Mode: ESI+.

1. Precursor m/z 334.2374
    55.0550(274) (C4H7+)
    66.9237(195)
    67.0549(597) (C5H7+)
    69.8978(999)
    79.0546(425) (C6H7+)
    81.0704(514) (C6H9+)
    93.0705(460) (C7H9+)
    95.0495(227) (C6H7O+)
    95.0860(335) (C7H11+)
    105.0702(351) (C8H9+)
    107.0855(315) (C8H11+)
    119.0860(486) (C9H11+)
    121.1014(200) (C9H13+)
    133.1012(548) (C10H13+)
    143.0852(273) (C11H11+)
    146.1065(185)
    147.1158(216)
    165.1273(246) (C11H17O+)
    244.8546(193)
Which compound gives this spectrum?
The ion is C20H32NO3+. CE 27.5.

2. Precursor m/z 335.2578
    55.0551(251) (C4H7+)
    57.0344(264) (C3H5O+)
    67.0550(999) (C5H7+)
    69.0707(232) (C5H9+)
    69.9417(71)
    79.0549(555) (C6H7+)
    81.0706(762) (C6H9+)
    83.0863(70) (C6H11+)
    91.0548(239) (C7H7+)
    93.0704(514) (C7H9+)
    95.0496(59) (C6H7O+)
    95.0860(625) (C7H11+)
    105.0703(151) (C8H9+)
    107.0859(240) (C8H11+)
    109.1016(213) (C8H13+)
    119.0859(94) (C9H11+)
    121.1014(164) (C9H13+)
    123.1171(62) (C9H15+)
    131.0855(74) (C10H11+)
    133.1010(57) (C10H13+)
    135.1170(86) (C10H15+)
    335.2574(643) (C21H35O3+ (precursor))
Best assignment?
Tentatively the lipid MG 18:3 (C21H36O4, [M+H-H2O]+). CE 27.5.

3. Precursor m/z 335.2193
    55.0551(89) (C4H7+)
    57.0344(91) (C3H5O+)
    67.0550(279) (C5H7+)
    73.0292(158) (C3H5O2+)
    79.0549(208) (C6H7+)
    81.0705(341) (C6H9+)
    84.0450(294)
    91.0548(112) (C7H7+)
    93.0704(233) (C7H9+)
    95.0860(272) (C7H11+)
    105.0703(101) (C8H9+)
    107.0860(117) (C8H11+)
    109.1015(120) (C8H13+)
    119.0856(77) (C9H11+)
    121.1013(112) (C9H13+)
    126.0551(333)
    131.0859(70) (C10H11+)
    133.1013(67) (C10H13+)
    138.0549(220)
    168.0659(73)
    204.0870(158)
    335.2188(999) (C18H32NaO4+ (precursor))
Best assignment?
C18H32NaO4+; most likely C18H32O4 as [M+Na]+. No structure assigned. CE 27.5.

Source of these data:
Study organism: Albizia julibrissin
Acquired on: Q Exactive
Project: Reference metabolome of Albizia julibrissin, several tissues, redundant spectra removed
